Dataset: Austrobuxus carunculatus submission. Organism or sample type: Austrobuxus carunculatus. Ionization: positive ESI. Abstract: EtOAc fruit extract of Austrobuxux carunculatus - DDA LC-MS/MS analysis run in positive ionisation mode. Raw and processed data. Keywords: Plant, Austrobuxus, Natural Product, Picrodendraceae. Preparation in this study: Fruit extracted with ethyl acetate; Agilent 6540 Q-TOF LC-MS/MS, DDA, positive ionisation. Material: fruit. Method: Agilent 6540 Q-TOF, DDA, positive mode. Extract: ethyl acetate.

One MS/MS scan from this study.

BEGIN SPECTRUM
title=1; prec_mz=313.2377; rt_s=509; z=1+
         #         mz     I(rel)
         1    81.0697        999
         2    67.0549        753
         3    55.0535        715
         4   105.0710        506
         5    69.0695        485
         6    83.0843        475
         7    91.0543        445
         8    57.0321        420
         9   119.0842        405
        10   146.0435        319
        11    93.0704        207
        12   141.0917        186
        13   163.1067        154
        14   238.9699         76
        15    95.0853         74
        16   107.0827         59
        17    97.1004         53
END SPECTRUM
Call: Ion C18H33O4+, likely [M+H]+ of C18H32O4; structure open. Estimated probability 0.88.
Annotated peaks: m/z 55.0535 C4H7+ | m/z 67.0549 C5H7+ | m/z 69.0695 C5H9+ | m/z 81.0697 C6H9+ | m/z 91.0543 C7H7+ | m/z 93.0704 C7H9+ | m/z 95.0853 C7H11+ | m/z 97.1004 C7H13+ | m/z 141.0917 C8H13O2+
